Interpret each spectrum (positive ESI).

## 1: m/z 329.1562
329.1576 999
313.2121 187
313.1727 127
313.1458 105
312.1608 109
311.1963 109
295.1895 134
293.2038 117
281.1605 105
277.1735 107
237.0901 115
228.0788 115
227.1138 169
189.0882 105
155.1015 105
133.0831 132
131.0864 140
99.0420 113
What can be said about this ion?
Tentative composition C14H26NaO7+. This ion alone may not settle the call. Some main peaks are unassigned, so the spectrum may be mixed. RT = 3.3 min

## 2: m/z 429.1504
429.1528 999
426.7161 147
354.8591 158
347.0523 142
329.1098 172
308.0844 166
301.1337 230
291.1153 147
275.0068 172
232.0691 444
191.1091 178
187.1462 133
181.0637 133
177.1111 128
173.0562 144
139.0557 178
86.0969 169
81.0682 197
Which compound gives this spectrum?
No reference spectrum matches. Formula: undetermined. By mass alone: 86.0969 C5H12N+. Possible markers: 86.0969 (leucine or isoleucine immonium). RT = 3.3 min

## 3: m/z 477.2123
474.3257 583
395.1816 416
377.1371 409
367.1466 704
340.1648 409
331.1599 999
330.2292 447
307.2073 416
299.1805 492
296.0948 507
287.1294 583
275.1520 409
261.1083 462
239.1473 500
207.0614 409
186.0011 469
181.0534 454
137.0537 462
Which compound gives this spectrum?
Tentative composition C25H33O9+. This scan alone may not settle the call. Some main peaks are unassigned, so the spectrum may be mixed. RT = 3.3 min

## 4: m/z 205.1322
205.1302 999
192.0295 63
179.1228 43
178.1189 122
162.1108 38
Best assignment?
Tentative composition C10H18N2NaO+. This scan alone may not settle the call. RT = 3.3 min

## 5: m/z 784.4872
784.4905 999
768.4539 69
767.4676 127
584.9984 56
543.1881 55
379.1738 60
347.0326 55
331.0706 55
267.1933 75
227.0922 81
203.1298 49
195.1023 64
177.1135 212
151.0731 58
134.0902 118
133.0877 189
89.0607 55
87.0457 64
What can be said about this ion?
Tentative composition C34H74NO18+. RT = 3.3 min.
Peaks:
- m/z 89.0607 C4H9O2+
- m/z 177.1135 C11H15NO+•
- m/z 195.1023 C11H15O3+
- m/z 203.1298 C13H17NO+•
- m/z 227.0922 C11H15O5+
- m/z 267.1933 C16H27O3+
- m/z 379.1738 C20H27O7+
- m/z 767.4676 C34H71O18+ (NH3 lost)
- m/z 768.4539 C33H70NO18+ (CH4 lost)
- m/z 784.4905 C34H74NO18+ (precursor)

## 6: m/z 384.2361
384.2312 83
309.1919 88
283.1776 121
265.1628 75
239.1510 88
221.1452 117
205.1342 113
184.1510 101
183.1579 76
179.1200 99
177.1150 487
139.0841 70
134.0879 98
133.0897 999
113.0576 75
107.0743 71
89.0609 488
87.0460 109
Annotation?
Tentative composition C20H34NO6+. This scan alone may not settle the call. RT = 3.4 min

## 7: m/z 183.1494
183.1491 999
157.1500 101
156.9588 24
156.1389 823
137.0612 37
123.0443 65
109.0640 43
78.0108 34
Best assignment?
Tentative composition C10H19N2O+. RT = 3.4 min.
Peaks:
- m/z 109.0640 C7H9O+ (C3H10N2 lost)
- m/z 156.1389 C9H18NO+ (HCN lost)
- m/z 183.1491 C10H19N2O+ (precursor)

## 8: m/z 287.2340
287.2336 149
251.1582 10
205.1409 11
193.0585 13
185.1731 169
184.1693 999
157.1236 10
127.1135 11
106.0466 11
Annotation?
Tentative composition C15H31N2O3+. Likely class: Carboxylic acids and derivatives. This scan alone may not settle the call. RT = 3.4 min.
Peaks:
- m/z 184.1693 C11H22NO+
- m/z 287.2336 C15H31N2O3+ (precursor)
Structure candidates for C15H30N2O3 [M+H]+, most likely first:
- 0.29 carboxymethyl-dimethyl-[3-(octanoylamino)propyl]azanium, CCCCCCCC(=O)NCCC[N+](C)(C)CC(=O)[O-]
- 0.71 something else

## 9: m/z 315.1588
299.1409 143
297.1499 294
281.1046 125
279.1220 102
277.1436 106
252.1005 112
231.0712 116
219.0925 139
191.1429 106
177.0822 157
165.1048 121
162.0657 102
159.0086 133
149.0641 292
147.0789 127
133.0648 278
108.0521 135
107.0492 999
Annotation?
Ion C19H23O4+, likely [M+H]+ of C19H22O4; structure open. RT = 3.4 min.
Peaks:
- m/z 107.0492 C7H7O+
- m/z 133.0648 C9H9O+
- m/z 191.1429 C13H19O+
- m/z 277.1436 C16H21O4+ (C3H2 lost)
- m/z 297.1499 C19H21O3+ (H2O lost)

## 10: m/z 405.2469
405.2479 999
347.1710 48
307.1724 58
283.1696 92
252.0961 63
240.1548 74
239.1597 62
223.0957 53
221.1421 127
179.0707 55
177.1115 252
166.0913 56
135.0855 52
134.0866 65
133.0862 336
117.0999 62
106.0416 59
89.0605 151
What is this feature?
Tentative composition C18H38NaO8+. This ion alone may not settle the call. RT = 3.4 min

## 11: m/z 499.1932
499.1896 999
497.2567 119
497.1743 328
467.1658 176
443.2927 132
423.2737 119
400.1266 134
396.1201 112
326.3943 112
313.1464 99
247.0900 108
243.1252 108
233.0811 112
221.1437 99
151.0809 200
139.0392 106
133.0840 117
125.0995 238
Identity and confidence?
Tentative composition C25H32NaO9+. This ion alone may not settle the call. RT = 3.4 min

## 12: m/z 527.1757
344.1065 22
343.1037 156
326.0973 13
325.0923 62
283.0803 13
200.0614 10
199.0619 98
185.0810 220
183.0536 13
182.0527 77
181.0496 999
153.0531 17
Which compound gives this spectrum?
Tentatively COc1cc(C(=O)OCC2OC(Oc3cc(OC)c(OC)c(OC)c3)C(O)C(O)C2O)cc(OC)c1O or a related isomer (C24H30O13, [M+H]+). RT = 3.4 min.
Peaks:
- m/z 181.0496 C9H9O4+
- m/z 185.0810 C9H13O4+
- m/z 325.0923 C15H17O8+
- m/z 343.1037 C15H19O9+
Structure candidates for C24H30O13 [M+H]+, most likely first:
- 0.12 COc1cc(C(=O)OCC2OC(Oc3cc(OC)c(OC)c(OC)c3)C(O)C(O)C2O)cc(OC)c1O
- 0.04 COc1cc(OC)c(OC2OC(COC(=O)c3cc(OC)c(O)c(OC)c3)C(O)C(O)C2O)c(OC)c1 (in silico)
- 0.84 something else

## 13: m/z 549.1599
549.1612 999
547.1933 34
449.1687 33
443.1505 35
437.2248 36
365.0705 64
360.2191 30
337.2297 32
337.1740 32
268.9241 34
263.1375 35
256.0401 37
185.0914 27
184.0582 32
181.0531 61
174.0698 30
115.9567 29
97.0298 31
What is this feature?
Tentative composition C24H30NaO13+. This scan alone may not settle the call. RT = 3.4 min

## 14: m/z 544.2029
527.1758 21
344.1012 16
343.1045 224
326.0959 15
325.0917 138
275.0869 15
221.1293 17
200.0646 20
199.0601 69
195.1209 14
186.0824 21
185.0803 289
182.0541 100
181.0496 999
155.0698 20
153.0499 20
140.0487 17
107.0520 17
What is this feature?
Tentatively COc1cc(C(=O)OCC2OC(Oc3cc(OC)c(OC)c(OC)c3)C(O)C(O)C2O)cc(OC)c1O or a related isomer (C24H30O13, [M+NH4]+). Likely class: Tannins. RT = 3.4 min.
Peaks:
- m/z 181.0496 C9H9O4+
- m/z 185.0803 C9H13O4+
- m/z 199.0601 C9H11O5+
- m/z 325.0917 C15H17O8+
- m/z 343.1045 C15H19O9+
Structure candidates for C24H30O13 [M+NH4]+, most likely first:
- 0.38 COc1cc(C(=O)OCC2OC(Oc3cc(OC)c(OC)c(OC)c3)C(O)C(O)C2O)cc(OC)c1O
- 0.62 something else

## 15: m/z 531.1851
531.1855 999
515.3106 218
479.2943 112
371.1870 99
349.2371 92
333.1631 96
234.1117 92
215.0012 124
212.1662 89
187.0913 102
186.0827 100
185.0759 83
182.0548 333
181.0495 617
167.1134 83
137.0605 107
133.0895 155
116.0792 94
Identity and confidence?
Tentative composition C25H32NaO11+. This ion alone may not settle the call. RT = 3.5 min

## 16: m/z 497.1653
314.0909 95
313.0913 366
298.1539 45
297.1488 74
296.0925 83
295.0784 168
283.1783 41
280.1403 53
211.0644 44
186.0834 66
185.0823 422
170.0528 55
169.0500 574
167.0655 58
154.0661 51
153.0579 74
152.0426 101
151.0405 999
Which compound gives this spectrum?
The ion is C23H29O12+. This scan alone may not settle the call. RT = 3.5 min

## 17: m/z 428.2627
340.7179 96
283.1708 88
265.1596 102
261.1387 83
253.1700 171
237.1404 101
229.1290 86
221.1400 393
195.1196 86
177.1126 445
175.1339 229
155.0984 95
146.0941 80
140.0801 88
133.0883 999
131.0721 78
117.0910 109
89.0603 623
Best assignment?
Tentative composition C22H38NO7+. This scan alone may not settle the call. RT = 3.5 min.
Peaks:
- m/z 89.0603 C4H9O2+
- m/z 117.0910 C6H13O2+
- m/z 133.0883 C9H11N+•
- m/z 175.1339 C9H19O3+
- m/z 177.1126 C8H17O4+
- m/z 221.1400 C13H19NO2+•
- m/z 265.1596 C19H21O+
- m/z 283.1708 C19H23O2+

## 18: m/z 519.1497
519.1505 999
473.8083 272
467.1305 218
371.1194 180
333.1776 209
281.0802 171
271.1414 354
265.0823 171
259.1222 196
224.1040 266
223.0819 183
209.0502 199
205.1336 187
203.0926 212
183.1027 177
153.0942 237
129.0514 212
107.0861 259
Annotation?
Tentative composition C23H28NaO12+. This ion alone may not settle the call. RT = 3.5 min

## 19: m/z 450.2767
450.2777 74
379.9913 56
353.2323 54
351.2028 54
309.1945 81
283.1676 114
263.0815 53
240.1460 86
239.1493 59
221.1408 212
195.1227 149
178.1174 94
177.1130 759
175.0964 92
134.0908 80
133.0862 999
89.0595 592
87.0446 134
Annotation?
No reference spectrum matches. Formula: undetermined. By mass alone: 89.0595 C4H9O2+, 87.0446 C4H7O2+. Possible markers: 89.0595 (polyethylene glycol unit). RT = 3.5 min

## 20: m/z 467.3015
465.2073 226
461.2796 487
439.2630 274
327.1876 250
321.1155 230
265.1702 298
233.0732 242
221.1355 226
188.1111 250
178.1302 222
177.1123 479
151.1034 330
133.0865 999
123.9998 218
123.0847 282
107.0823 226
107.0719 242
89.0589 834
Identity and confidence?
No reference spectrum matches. Formula: undetermined. By mass alone: 133.0865 C6H13O3+, 89.0589 C4H9O2+. Possible markers: 133.0865 (polyethylene glycol unit), 89.0589 (polyethylene glycol unit). RT = 3.5 min

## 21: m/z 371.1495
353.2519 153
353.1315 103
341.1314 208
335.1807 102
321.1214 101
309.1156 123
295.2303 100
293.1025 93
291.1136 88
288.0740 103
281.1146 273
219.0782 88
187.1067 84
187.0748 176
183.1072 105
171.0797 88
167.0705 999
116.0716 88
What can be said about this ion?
Tentative composition C21H23O6+. RT = 3.5 min

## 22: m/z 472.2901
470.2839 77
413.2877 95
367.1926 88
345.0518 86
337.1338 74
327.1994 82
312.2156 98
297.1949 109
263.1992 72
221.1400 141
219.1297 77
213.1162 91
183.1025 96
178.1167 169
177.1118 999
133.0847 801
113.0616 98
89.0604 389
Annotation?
Tentative composition C24H42NO8+. RT = 3.6 min.
Peaks:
- m/z 89.0604 C4H9O2+
- m/z 133.0847 C6H13O3+
- m/z 177.1118 C8H17O4+
- m/z 183.1025 C10H15O3+
- m/z 221.1400 C13H19NO2+•
- m/z 263.1992 C17H27O2+
- m/z 297.1949 C16H27NO4+•
- m/z 312.2156 C17H30NO4+
- m/z 327.1994 C14H31O8+
- m/z 413.2877 C23H41O6+ (CHNO2 lost)

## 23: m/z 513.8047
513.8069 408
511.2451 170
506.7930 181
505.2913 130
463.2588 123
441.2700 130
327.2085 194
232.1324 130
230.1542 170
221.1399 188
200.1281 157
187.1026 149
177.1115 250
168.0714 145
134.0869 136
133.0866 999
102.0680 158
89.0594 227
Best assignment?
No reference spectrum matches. Formula: undetermined. By mass alone: 89.0594 C4H9O2+. Possible markers: 89.0594 (polyethylene glycol unit). RT = 3.6 min

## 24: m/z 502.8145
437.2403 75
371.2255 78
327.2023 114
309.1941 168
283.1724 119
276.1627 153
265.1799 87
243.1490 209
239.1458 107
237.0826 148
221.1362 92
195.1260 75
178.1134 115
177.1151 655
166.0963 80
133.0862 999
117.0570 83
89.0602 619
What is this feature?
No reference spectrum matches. Formula: undetermined. By mass alone: 89.0602 C4H9O2+. Possible markers: 89.0602 (polyethylene glycol unit). RT = 3.6 min

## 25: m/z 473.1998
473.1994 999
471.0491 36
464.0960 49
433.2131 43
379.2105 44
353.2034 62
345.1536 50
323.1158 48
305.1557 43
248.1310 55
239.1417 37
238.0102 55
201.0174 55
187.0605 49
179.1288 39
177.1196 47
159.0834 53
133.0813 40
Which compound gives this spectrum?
The ion is C20H34NaO11+. This ion alone may not settle the call. RT = 3.6 min

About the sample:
Organism: Homo sapiens
Instrument: maXis
Preparation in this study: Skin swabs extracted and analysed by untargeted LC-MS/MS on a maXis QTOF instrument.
Clinical group: healthy
Material: skin swab
Study: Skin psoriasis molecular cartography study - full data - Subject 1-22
